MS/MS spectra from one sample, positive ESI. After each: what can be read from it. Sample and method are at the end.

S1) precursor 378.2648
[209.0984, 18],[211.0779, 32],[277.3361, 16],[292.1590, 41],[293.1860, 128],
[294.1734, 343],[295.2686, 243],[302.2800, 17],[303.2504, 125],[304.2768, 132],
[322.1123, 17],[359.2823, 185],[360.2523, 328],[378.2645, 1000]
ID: Tentative composition C23H32N5+. Another ion of the same compound would help confirm this. Retention 6.6 min.

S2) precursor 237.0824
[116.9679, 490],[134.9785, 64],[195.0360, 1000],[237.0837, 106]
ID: Probably not a sample metabolite as such: calcium adduct ion, CaC8H21O3S+. (p = 0.93). Retention 14.6 min.

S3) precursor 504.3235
[99.0440, 45],[111.9018, 34],[129.8686, 31],[134.9112, 31],[182.0549, 32],
[244.0792, 36],[263.0467, 32],[319.1097, 83] "C17H20O4P+",[329.7285, 31],[375.1716, 1000] "C21H28O4P+",
[391.1456, 35],[431.2337, 606] "C25H36O4P+ (loss of C4H11N)",[487.2965, 168] "C29H44O4P+ (loss of NH3)"
ID: Tentative composition C29H47NO4P+. (p = 0.59). Retention 3.7 min.
Possible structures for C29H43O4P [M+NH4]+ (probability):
CC(C)(C)c1cc2c(c(C(C)(C)C)c1)OP(=O)(O)Oc1c(cc(C(C)(C)C)cc1C(C)(C)C)C2 (0.47)
something else (0.53)

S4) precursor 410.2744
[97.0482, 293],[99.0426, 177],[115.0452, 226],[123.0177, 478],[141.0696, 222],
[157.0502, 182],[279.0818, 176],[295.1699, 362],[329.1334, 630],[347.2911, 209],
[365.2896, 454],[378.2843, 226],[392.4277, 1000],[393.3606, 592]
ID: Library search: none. Formula: undetermined. Low-mass fragments fit 141.0696 C11H9+. Retention 4.6 min.

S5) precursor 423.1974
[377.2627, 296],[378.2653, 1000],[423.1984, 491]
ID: The ion is C20H32NaO8+. Another ion of the same compound would help confirm this. Some main peaks are unassigned, so the spectrum may be mixed. Retention 7.6 min.

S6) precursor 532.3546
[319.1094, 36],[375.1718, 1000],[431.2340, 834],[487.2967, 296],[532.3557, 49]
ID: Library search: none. Tentative formulas, best first: C31H51NO4P+ (73% of fragment height). The first would be C31H50NO4P as [M+H]+. If C31H51NO4P+: fragments: 487.2967 C29H44O4P+, 431.2340 C25H36O4P+, 375.1718 C21H28O4P+. Mass differences fit C2H7N to 487.2967. Retention 15.1 min.

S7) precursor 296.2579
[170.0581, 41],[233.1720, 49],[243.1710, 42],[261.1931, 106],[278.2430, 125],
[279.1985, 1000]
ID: The ion is C18H34NO2+. A better scan would help confirm this. Some main peaks are unassigned, so the spectrum may be mixed. Retention 14.0 min.

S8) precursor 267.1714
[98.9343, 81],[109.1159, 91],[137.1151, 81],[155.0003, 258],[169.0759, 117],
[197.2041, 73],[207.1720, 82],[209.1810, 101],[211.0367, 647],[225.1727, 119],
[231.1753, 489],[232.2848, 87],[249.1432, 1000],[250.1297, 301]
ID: The ion is C12H28O4P+. A better scan would help confirm this. Some main peaks are unassigned, so the spectrum may be mixed. Retention 14.3 min.

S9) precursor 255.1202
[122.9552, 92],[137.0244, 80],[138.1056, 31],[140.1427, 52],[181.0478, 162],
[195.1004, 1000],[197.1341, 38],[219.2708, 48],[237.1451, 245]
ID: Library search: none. Formula: undetermined. Mass differences fit C2H4O2 to 195.1004. Retention 4.2 min.

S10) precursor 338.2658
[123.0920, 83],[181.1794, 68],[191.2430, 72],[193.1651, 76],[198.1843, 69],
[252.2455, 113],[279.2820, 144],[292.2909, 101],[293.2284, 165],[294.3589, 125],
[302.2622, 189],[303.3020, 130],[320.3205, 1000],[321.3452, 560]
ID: Tentative composition C18H37NNaO3+. Another ion of the same compound would help confirm this. Some main peaks are unassigned, so the spectrum may be mixed. Retention 10.9 min.

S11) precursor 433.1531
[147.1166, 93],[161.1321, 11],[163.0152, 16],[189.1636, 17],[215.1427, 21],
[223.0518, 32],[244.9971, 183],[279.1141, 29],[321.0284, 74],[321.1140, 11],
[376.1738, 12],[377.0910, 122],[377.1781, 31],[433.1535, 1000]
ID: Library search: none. Formula: undetermined. Mass differences fit C4H8 to 377.0910. Low-mass fragments fit 161.1321 C12H17+, 147.1166 C11H15+. Retention 2.9 min.

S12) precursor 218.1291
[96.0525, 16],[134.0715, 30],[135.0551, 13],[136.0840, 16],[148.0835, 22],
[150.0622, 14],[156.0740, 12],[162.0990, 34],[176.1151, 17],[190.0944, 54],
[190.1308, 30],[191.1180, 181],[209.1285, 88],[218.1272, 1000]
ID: Tentative composition C12H16N3O+. Retention 8.5 min.

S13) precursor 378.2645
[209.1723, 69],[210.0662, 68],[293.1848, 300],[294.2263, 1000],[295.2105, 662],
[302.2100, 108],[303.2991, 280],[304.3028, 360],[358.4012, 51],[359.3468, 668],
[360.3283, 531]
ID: Tentative composition C23H32N5+. Another ion of the same compound would help confirm this. Retention 7.6 min.

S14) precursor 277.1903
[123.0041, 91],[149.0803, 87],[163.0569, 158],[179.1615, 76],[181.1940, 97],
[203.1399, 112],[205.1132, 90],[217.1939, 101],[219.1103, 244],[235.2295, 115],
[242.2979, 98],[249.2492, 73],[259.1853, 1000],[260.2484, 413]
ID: Tentative composition C16H25N2O2+. Some main peaks are unassigned, so the spectrum may be mixed. Retention 6.0 min.

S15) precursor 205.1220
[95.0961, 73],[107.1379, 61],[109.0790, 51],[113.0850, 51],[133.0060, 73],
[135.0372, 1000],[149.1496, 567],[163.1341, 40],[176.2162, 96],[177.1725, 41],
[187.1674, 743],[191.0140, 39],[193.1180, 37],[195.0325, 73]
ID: The ion is C13H17O2+. A better scan would help confirm this. Some main peaks are unassigned, so the spectrum may be mixed. Retention 16.6 min.

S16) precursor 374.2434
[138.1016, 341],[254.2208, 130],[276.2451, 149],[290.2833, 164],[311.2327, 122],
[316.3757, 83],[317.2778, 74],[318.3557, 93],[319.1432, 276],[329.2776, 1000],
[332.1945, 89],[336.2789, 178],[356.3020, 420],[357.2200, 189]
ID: Tentative composition C21H32N3O3+. Another ion of the same compound would help confirm this. Retention 10.9 min.

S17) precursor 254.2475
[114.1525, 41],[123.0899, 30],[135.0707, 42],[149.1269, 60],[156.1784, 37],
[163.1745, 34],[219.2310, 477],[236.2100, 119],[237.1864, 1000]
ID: The ion is C16H32NO+. A better scan would help confirm this. Some main peaks are unassigned, so the spectrum may be mixed. Retention 13.2 min.

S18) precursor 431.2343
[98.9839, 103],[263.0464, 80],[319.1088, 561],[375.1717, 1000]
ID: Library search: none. Tentative formulas, best first: C25H36O4P+ (87% of fragment height). Mass differences fit C4H8 to 375.1717. Retention 4.9 min.

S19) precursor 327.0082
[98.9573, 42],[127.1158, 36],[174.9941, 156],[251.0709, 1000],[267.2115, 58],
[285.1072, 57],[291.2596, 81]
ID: Tentative composition C9H19Cl3O4P+. A better scan would help confirm this. Some main peaks are unassigned, so the spectrum may be mixed. Retention 2.6 min.

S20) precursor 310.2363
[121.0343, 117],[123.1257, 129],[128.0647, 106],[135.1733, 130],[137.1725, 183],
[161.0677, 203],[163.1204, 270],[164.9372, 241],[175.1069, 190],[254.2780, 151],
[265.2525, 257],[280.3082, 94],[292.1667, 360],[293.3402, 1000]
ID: Tentative composition C16H33NNaO3+. Another ion of the same compound would help confirm this. Some main peaks are unassigned, so the spectrum may be mixed. Retention 2.1 min.

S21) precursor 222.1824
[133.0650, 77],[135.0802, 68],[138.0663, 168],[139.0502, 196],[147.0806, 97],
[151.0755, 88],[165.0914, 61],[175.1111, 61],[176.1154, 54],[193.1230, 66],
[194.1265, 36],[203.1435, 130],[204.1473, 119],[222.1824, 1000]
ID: The ion is C12H25NNaO+. Another ion of the same compound would help confirm this. Retention 13.9 min.

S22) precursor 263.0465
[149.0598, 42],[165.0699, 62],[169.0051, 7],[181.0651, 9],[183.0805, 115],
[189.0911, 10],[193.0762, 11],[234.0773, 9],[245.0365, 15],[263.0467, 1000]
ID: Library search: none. Tentative formulas, best first: C13H12O4P+ (78% of fragment height); C14H12ClO3+ (78% of fragment height). The first would be C13H11O4P as [M+H]+. If C13H12O4P+: peaks explained: 245.0365 C13H10O3P+, 183.0805 C13H11O+, 181.0651 C13H9O+, 169.0051 C7H6O3P+, 165.0699 C13H9+. Mass differences fit H2O to 245.0365, HPO3 to 183.0805, H3PO4 to 165.0699. Retention 6.1 min.

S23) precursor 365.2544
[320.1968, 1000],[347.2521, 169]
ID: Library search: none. Tentative formulas, best first: C19H33N4O3+ (77% of fragment height). The first would be C19H32N4O3 as [M+H]+. Mass differences fit C2H7N to 320.1968. Retention 6.1 min.

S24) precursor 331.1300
[101.0595, 57] "C5H9O2+",[175.0154, 646] "C6H8O4P+",[227.0470, 61] "C10H12O4P+",[231.0781, 212] "C10H16O4P+",[275.0680, 194] "C11H16O6P+ (loss of C4H8)",
[331.1303, 1000] "C15H24O6P+ precursor"
ID: Tentative composition C15H24O6P+. (p = 0.50). Retention 10.1 min.
Possible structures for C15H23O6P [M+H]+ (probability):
CCCCOP(=O)(OCC1(CO)COC1)Oc1ccccc1 (in silico) (0.15)
something else (0.85)

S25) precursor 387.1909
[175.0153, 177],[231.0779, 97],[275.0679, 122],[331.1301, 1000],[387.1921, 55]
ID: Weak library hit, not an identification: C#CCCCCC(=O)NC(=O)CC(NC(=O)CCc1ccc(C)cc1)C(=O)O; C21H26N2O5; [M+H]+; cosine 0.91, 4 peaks. Tentative formulas, best first: C19H32O6P+ (100% of fragment height). Retention 8.2 min.

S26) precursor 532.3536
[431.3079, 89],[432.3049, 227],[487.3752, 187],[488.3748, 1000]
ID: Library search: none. Tentative formulas, best first: C31H51NO4P+ (63% of fragment height). Retention 16.1 min.

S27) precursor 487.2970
[133.0858, 87],[319.1088, 174] "C17H20O4P+",[375.1718, 1000] "C21H28O4P+",[431.2340, 139] "C25H36O4P+ (loss of C4H8)"
ID: Tentatively CC(C)(C)c1cc2c(c(C(C)(C)C)c1)OP(=O)(O)Oc1c(cc(C(C)(C)C)cc1C(C)(C)C)C2 (C29H43O4P, [M+H]+). Class: Organic phosphoric acids and derivatives. (p = 0.52). Retention 3.7 min.
Possible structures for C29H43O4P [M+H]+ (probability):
CC(C)(C)c1cc2c(c(C(C)(C)C)c1)OP(=O)(O)Oc1c(cc(C(C)(C)C)cc1C(C)(C)C)C2 (0.52)
something else (0.48)

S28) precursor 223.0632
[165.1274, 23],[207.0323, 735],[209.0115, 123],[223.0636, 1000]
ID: Likely siloxane background ion. (p = 0.95). Retention 8.3 min.

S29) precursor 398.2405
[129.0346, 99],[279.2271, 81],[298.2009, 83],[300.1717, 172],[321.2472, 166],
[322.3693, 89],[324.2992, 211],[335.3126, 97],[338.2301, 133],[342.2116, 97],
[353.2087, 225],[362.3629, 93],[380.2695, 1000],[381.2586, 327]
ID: Tentative composition C21H33N3NaO3+. Another ion of the same compound would help confirm this. Some main peaks are unassigned, so the spectrum may be mixed. Retention 8.7 min.

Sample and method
Species: Homo sapiens
Acquired on: LTQ Orbitrap Velos
Preparation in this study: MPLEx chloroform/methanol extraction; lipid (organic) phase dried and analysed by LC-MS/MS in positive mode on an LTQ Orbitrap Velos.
This injection: time: 18 hours; treatment: MERS-CoV delta4b mutant infection; method: lipidomics, positive mode; material: Calu-3 2B4 cells
Project: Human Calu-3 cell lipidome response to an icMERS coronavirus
